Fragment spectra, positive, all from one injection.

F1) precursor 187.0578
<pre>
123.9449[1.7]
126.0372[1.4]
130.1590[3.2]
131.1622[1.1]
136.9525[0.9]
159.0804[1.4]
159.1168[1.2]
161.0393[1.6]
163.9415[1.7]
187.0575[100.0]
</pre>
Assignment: Likely inorganic or metal-containing ion. This scan alone may not settle the call. RT 1.2 min.

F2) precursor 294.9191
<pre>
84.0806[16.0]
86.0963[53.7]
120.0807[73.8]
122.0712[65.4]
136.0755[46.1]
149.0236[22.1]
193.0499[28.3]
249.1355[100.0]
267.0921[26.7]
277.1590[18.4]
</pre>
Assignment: By mass alone: 86.0963 C5H12N+, 84.0806 C5H10N+. Formula: undetermined. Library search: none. RT 0.8 min.

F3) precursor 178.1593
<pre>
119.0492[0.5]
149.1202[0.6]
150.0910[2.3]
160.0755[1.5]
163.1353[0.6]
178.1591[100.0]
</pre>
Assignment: C12H20N+; most likely C12H19N as [M+H]+. No structure assigned. RT 5.9 min.

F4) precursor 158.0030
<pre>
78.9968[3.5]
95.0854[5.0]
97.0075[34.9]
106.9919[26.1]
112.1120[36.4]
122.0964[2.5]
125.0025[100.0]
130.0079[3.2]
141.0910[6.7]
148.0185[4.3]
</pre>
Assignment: Formula: undetermined. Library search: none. RT 1.2 min.

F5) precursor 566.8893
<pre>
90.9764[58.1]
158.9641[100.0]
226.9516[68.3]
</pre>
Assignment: Likely inorganic or metal-containing ion. RT 0.7 min.

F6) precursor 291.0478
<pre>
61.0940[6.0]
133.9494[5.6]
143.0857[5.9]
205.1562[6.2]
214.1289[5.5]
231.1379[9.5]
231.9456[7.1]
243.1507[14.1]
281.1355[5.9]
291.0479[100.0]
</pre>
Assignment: The ion is C12H12NaO7+. Another ion of the same compound would help confirm this. RT 7.2 min.

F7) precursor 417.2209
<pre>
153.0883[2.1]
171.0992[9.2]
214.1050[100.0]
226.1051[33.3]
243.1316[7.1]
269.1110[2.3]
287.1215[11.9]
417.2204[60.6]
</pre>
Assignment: Tentative composition C17H34N2NaO8+. RT 10.4 min.
Fragment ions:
171.0992 C7H16NaO3+
214.1050 C8H17NNaO4+
226.1051 C9H17NNaO4+
243.1316 C9H20N2NaO4+
287.1215 C10H20N2NaO6+
417.2204 C17H34N2NaO8+ (precursor)

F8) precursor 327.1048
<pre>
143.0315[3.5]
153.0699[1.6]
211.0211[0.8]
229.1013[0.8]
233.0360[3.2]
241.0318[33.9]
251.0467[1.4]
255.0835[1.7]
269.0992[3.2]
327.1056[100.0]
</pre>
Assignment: Tentative formulas, best first: C13H20NaO8+ 0.80; C19H19O3S+ 0.20. Top candidate: [M+Na]+ of C13H20O8. Assuming C13H20NaO8+: peaks explained: 269.0992 C11H18NaO6+, 255.0835 C10H16NaO6+, 241.0318 C8H10NaO7+, 153.0699 C12H9+, 143.0315 C4H8NaO4+. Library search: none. RT 7.0 min.

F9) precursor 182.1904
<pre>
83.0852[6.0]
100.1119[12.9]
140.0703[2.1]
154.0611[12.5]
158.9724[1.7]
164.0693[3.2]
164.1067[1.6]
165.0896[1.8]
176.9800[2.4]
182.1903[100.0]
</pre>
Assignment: The ion is C12H24N+. RT 1.5 min.

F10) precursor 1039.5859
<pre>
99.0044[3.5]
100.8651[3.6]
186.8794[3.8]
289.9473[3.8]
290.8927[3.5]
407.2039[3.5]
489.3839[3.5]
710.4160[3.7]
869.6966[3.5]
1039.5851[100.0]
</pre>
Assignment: Tentative composition C45H92NaO24+. Another ion of the same compound would help confirm this. RT 8.9 min.

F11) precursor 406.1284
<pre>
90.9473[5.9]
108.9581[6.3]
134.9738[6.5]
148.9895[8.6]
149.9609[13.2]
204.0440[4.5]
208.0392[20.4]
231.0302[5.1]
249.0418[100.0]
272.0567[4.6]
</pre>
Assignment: Likely iron adduct ion: FeC16H30O8+. RT 7.3 min.

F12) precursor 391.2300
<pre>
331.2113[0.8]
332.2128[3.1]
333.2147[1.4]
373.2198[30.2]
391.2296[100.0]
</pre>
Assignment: Precursor loses H2O to 373.2198. Tentative formulas, best first: C17H36NaO8+ 0.70; C21H29F2N4O+ 0.14. Top candidate: [M+Na]+ of C17H36O8. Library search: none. RT 9.2 min.

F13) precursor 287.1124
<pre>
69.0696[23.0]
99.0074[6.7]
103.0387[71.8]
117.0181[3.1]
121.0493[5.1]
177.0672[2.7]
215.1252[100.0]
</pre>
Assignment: By mass alone: 121.0493 C4H9O4+, 103.0387 C4H7O3+, 99.0074 C4H3O3+, 69.0696 C5H9+. Formula: undetermined. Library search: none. RT 7.0 min.

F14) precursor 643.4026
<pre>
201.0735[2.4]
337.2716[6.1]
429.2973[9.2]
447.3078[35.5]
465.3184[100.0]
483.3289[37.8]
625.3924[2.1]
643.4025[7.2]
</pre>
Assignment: Formula: undetermined. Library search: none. RT 10.5 min.

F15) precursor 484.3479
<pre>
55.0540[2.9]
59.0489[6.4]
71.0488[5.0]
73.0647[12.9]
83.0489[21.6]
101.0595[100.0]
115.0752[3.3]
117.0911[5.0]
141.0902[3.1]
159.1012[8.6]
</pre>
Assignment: C23H50NO9+; most likely C23H46O9 as [M+NH4]+. No structure assigned. RT 11.1 min.
Fragment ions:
59.0489 C3H7O+
71.0488 C4H7O+
73.0647 C4H9O+
83.0489 C5H7O+
101.0595 C5H9O2+
117.0911 C6H13O2+
159.1012 C8H15O3+

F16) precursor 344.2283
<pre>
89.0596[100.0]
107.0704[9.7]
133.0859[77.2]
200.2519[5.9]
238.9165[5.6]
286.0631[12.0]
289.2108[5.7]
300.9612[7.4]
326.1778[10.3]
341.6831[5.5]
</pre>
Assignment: [M+NH4]+ of C14H30O8, probably heptaethylene glycol, OCCOCCOCCOCCOCCOCCOCCO. Likely class: Organooxygen compounds. This scan alone may not settle the call. RT 4.1 min.
Fragment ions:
89.0596 C4H9O2+ (piece *CCOCCO)
107.0704 C4H11O3+ (piece *OCCOCCO)
133.0859 C6H13O3+ (piece *CCOCCOCCO)
Structure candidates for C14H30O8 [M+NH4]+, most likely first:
heptaethylene glycol, OCCOCCOCCOCCOCCOCCOCCO, p=89%
none of these, p=11%

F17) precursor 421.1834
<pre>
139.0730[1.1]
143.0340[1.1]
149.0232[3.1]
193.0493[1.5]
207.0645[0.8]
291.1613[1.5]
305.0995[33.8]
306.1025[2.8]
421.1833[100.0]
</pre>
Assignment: C20H30NaO8+; most likely C20H30O8 as [M+Na]+. No structure assigned. RT 12.0 min.
Fragment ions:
149.0232 C8H5O3+
193.0493 C10H9O4+
305.0995 C14H18NaO6+
421.1833 C20H30NaO8+ (precursor)
Structure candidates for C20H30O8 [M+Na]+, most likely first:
bis[2-(2-ethoxyethoxy)ethyl] benzene-1,2-dicarboxylate, CCOCCOCCOC(=O)c1ccccc1C(=O)OCCOCCOCC, p=24%
bis[2-(2-ethoxyethoxy)ethyl] benzene-1,3-dicarboxylate, CCOCCOCCOC(=O)c1cccc(C(=O)OCCOCCOCC)c1, p=6%
bis[2-(2-ethoxyethoxy)ethyl] benzene-1,4-dicarboxylate, CCOCCOCCOC(=O)c1ccc(C(=O)OCCOCCOCC)cc1, p=5%
bis[1-(1-ethoxyethoxy)ethyl] benzene-1,4-dicarboxylate, CCOC(C)OC(C)OC(=O)c1ccc(C(=O)OC(C)OC(C)OCC)cc1, p=4%
CC(O)COCC(C)OC(=O)c1ccc(C(=O)OC(C)COCC(C)O)cc1, p=4%
none of these, p=57%

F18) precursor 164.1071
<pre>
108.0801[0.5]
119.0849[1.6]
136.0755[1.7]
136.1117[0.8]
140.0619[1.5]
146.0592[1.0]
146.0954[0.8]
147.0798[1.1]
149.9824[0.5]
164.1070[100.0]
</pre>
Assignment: C10H14NO+; most likely C10H13NO as [M+H]+. No structure assigned. RT 3.2 min.
Fragment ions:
108.0801 C7H10N+ loss of C3H4O
119.0849 C9H11+ loss of CH3NO
136.0755 C8H10NO+ loss of C2H4
136.1117 C9H14N+ loss of CO
146.0954 C10H12N+ loss of H2O
147.0798 C10H11O+ loss of NH3
164.1070 C10H14NO+ (precursor)

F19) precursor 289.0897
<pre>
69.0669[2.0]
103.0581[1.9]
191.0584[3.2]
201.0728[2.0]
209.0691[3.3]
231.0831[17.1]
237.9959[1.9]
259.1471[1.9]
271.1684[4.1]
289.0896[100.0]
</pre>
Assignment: Tentative composition C10H18NaO8+. This scan alone may not settle the call. RT 3.1 min.

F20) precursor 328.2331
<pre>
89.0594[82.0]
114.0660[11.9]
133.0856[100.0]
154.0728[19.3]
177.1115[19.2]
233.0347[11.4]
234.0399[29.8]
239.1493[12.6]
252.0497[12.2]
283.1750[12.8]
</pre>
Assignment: [M+NH4]+ of C14H30O7; best candidate, uncertain: CCOCCOCCOCCOCCOCCOCCO. Likely class: Organooxygen compounds. RT 3.1 min.
Fragment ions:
89.0594 C4H9O2+
133.0856 C6H13O3+
177.1115 C8H17O4+
239.1493 C10H23O6+ loss of C4H11NO
283.1750 C12H27O7+ loss of C2H7N
Structure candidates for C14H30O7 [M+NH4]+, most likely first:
CCOCCOCCOCCOCCOCCOCCO, p=55%
none of these, p=45%

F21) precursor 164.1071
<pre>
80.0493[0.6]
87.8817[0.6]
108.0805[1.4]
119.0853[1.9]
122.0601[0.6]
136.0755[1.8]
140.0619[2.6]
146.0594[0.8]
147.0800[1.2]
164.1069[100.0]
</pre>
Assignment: C10H14NO+; most likely C10H13NO as [M+H]+. No structure assigned. RT 2.8 min.
Fragment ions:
80.0493 C5H6N+ loss of C5H8O
108.0805 C7H10N+ loss of C3H4O
119.0853 C9H11+ loss of CH3NO
122.0601 C7H8NO+ loss of C3H6
136.0755 C8H10NO+ loss of C2H4
147.0800 C10H11O+ loss of NH3
164.1069 C10H14NO+ (precursor)

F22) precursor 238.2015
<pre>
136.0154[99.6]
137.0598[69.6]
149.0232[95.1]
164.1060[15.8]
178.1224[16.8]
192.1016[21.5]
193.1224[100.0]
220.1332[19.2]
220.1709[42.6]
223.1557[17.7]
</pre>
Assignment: Formula: undetermined. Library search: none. RT 4.5 min.

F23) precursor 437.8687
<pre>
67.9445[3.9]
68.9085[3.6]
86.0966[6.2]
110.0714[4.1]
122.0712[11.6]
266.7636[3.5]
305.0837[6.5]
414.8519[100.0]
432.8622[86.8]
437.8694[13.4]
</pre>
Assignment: Likely inorganic or metal-containing ion. RT 0.8 min.

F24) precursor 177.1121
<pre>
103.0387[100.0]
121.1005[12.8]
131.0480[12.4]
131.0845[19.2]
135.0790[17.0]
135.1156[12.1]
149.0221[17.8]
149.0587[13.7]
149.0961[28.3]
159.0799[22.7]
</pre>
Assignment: Tentative composition C8H17O4+. This scan alone may not settle the call. RT 7.3 min.

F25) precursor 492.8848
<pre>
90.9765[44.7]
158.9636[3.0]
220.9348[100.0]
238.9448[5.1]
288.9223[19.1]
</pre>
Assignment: Likely inorganic or metal-containing ion. RT 0.7 min.

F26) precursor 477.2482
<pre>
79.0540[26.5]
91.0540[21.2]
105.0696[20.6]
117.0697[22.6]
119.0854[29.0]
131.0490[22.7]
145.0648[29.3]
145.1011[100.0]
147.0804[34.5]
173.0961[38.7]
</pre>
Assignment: Tentative composition C26H37O8+. Another ion of the same compound would help confirm this. RT 11.3 min.
Fragment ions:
79.0540 C6H7+
91.0540 C7H7+
105.0696 C8H9+
117.0697 C9H9+
119.0854 C9H11+
131.0490 C9H7O+
145.0648 C10H9O+
145.1011 C11H13+
147.0804 C10H11O+
173.0961 C12H13O+

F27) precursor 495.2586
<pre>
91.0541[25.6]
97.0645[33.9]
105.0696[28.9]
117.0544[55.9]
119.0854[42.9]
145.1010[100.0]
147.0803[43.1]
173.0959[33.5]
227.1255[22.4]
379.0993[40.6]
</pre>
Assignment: Tentative composition C26H39O9+. RT 11.1 min.
Fragment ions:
91.0541 C7H7+
97.0645 C6H9O+
105.0696 C8H9+
117.0544 C5H9O3+
119.0854 C9H11+
145.1010 C11H13+
147.0803 C10H11O+
173.0959 C12H13O+

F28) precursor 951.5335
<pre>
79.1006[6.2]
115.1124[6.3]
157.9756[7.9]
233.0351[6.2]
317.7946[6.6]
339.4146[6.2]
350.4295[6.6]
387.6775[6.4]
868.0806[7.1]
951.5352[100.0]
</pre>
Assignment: Tentative composition C41H84NaO22+. Another ion of the same compound would help confirm this. RT 8.5 min.

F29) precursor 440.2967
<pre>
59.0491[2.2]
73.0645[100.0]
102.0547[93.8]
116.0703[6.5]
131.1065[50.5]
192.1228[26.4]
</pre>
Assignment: By mass alone: 131.1065 C7H15O2+, 116.0703 C5H10NO2+, 102.0547 C4H8NO2+, 73.0645 C4H9O+. Formula: undetermined. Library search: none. RT 10.5 min.

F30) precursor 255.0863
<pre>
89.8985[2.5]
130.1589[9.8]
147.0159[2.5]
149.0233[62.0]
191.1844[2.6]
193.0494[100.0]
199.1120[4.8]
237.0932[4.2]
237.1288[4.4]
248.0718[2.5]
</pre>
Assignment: C12H15O6+; most likely C12H14O6 as [M+H]+. No structure assigned. This scan alone may not settle the call. RT 6.9 min.
Fragment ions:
149.0233 C8H5O3+
193.0494 C10H9O4+ loss of C2H6O2
Structure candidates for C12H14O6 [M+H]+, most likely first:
Bis(2-Hydroxyethyl) terephthalate, O=C(OCCO)c1ccc(C(=O)OCCO)cc1, p=13%
4-[2-(2-hydroxyethoxy)ethoxycarbonyl]benzoic acid, O=C(O)c1ccc(C(=O)OCCOCCO)cc1, p=5%
bis(2-hydroxyethyl) benzene-1,2-dicarboxylate, O=C(OCCO)c1ccccc1C(=O)OCCO, p=4%
bis(1-hydroxyethyl) benzene-1,2-dicarboxylate, CC(O)OC(=O)c1ccccc1C(=O)OC(C)O, p=3%
none of these, p=75%

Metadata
Source given for the study: environmental samples
Acquired on: Q Exactive
Study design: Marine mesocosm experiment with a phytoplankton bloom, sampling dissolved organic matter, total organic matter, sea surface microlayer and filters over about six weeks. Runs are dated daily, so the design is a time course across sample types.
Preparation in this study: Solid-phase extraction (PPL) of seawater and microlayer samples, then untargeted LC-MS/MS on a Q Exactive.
Material: filter
Extract: solid-phase extraction (PPL)
Setting: seaspray mesocosm
Project: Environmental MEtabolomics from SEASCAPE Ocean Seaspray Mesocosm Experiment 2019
